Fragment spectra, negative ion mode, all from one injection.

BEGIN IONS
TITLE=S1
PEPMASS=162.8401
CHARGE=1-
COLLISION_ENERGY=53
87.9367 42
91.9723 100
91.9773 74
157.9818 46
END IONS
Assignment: Reads as inorganic or metal-containing ion. Confidence 0.65. The spectrum may be mixed. Elutes at 0.7 min.

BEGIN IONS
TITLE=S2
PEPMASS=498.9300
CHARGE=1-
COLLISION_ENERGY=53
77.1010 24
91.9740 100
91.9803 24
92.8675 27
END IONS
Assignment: Reads as inorganic or metal-containing ion. Confidence 0.65. Elutes at 0.7 min.

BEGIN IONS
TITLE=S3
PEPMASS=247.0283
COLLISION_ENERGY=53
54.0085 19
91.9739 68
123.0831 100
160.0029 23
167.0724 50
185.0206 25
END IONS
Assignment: Mass differences fit SO3 to 167.0724. Best ion formula, uncertain: C9H11O6S-. Another ion of the same compound would help confirm this. Much of the strong signal is not assigned to this ion. Elutes at 0.8 min.

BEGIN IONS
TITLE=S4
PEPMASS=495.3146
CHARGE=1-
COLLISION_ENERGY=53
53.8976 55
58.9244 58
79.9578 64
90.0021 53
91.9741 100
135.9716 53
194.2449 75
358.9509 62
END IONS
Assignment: Composition C28H47O5S-; not identified further. A better scan would help confirm this. Much of the strong signal is not assigned to this ion. Elutes at 0.8 min.

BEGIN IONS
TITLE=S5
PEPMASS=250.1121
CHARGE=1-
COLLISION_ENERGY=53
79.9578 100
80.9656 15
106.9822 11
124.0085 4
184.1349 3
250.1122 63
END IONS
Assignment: Reads as calcium adduct ion (CaC12H20NO2-). Confidence 0.65. Elutes at 1.0 min.

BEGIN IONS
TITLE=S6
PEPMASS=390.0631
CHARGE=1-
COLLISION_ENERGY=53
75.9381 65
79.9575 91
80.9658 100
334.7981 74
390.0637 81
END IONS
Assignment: Reads as inorganic or metal-containing ion. Confidence 0.65. Elutes at 1.1 min.

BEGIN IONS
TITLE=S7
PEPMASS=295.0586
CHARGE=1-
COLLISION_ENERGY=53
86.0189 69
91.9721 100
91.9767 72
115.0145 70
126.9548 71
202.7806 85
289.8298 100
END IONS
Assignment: Reads as inorganic or metal-containing ion. Confidence 0.65. Elutes at 1.3 min.

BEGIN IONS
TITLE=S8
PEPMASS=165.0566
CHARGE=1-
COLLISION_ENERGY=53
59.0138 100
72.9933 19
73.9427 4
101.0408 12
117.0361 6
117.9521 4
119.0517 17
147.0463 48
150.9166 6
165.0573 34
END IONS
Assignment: Mass differences fit H2O to 147.0463, CH2O2 to 119.0517, CH2O2 + H2O to 101.0408. Elutes at 1.4 min.

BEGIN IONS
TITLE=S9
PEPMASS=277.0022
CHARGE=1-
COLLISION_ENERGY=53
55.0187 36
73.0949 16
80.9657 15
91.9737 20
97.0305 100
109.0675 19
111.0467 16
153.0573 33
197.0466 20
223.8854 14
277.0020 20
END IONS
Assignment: Mass differences fit SO3 to 197.0466. Best ion formula, uncertain: C9H9O8S-. Another ion of the same compound would help confirm this. Confidence 0.86. Elutes at 1.7 min.

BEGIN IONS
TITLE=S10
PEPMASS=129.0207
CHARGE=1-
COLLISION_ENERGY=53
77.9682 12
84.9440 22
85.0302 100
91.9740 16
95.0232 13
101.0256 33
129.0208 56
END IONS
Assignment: Mass differences fit CO to 101.0256. The spectrum may be mixed. Elutes at 1.9 min.

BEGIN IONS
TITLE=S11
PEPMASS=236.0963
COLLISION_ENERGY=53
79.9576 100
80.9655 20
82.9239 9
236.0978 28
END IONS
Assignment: Ion C9H18NO4S-, likely [M-H]- of C9H19NO4S; structure open. A better scan would help confirm this. Confidence 0.80. The spectrum may be mixed. Elutes at 2.1 min.

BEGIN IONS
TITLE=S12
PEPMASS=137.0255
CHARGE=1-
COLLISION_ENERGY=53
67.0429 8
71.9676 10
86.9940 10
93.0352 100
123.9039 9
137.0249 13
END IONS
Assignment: Mass differences fit CO2 to 93.0352. Elutes at 2.3 min.

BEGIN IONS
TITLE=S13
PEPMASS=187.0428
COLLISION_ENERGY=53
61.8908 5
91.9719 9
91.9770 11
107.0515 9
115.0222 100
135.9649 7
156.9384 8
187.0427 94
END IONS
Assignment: Formula candidates: C8H11O3S- (37% of fragment height). Elutes at 2.6 min.

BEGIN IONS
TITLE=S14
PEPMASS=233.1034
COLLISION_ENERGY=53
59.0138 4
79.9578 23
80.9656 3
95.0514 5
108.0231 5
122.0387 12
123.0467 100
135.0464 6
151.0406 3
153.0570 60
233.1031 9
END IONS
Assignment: Assigned ions: 153.0570 C8H9O3-, 135.0464 C8H7O2-, 95.0514 C6H7O-, 59.0138 C2H3O2-. Best ion formula, uncertain: C10H17O6-. Much of the strong signal is not assigned to this ion. The spectrum may be mixed. Elutes at 2.6 min.

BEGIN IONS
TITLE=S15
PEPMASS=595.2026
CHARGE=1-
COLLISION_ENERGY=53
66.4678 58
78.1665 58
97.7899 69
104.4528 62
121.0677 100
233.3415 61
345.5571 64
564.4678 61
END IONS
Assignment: Best ion formula, uncertain: C28H35O14-. Another ion of the same compound would help confirm this. Much of the strong signal is not assigned to this ion. Elutes at 3.4 min.

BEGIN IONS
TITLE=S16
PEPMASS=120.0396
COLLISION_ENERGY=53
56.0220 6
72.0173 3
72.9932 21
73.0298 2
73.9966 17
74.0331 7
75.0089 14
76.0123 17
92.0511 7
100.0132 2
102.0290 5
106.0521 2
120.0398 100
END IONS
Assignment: Mass differences fit H2O to 102.0290. Elutes at 3.5 min.

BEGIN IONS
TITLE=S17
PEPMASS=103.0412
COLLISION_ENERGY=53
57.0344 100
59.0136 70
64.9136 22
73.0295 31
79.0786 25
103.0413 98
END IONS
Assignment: Not annotated. Elutes at 4.5 min.

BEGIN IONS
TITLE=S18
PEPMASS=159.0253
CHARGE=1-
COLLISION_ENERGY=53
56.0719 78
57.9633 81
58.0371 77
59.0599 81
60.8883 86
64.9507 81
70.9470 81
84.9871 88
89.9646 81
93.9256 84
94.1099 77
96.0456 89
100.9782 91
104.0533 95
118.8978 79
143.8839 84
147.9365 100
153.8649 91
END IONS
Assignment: Reads as inorganic or metal-containing ion. Confidence 0.65. Elutes at 5.3 min.

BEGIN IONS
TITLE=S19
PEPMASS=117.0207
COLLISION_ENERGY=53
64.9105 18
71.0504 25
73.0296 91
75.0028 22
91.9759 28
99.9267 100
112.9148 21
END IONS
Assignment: No confident match or formula. The spectrum may be mixed. Elutes at 5.4 min.

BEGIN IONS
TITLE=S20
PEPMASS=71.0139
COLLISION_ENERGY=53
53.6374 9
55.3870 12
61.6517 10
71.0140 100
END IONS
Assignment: Best ion formula, uncertain: C3H3O2-. Another ion of the same compound would help confirm this. Elutes at 5.4 min.

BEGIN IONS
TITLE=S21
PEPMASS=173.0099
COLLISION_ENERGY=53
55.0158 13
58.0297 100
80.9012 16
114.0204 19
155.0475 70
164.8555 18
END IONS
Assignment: Not annotated. The spectrum may be mixed. Elutes at 5.8 min.

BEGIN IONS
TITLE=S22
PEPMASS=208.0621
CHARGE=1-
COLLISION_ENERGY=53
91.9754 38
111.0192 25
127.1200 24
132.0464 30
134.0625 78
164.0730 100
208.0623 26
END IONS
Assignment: Mass differences fit CO2 to 164.0730, C2H2O3 to 134.0625. Elutes at 5.8 min.

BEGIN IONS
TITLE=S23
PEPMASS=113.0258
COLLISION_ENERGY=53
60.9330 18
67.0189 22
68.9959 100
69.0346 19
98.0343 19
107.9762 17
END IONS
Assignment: No confident match or formula. The spectrum may be mixed. Elutes at 5.9 min.

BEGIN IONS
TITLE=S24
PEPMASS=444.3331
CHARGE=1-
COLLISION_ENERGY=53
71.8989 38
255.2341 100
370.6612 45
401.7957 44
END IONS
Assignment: Best ion formula, uncertain: C24H46NO6-. Elutes at 5.9 min.

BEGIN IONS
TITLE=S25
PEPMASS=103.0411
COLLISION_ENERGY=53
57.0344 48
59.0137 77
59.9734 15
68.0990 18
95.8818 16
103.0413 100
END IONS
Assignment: No confident match or formula. Elutes at 6.1 min.

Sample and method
Sample origin: Rattus norvegicus
Instrument: Thermo Q Exactive Orbitrap
Treatment: fluoxetine
Health: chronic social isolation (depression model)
Time: 3 weeks treatment
Material: serum
Dose: 15 mg/kg/day
Run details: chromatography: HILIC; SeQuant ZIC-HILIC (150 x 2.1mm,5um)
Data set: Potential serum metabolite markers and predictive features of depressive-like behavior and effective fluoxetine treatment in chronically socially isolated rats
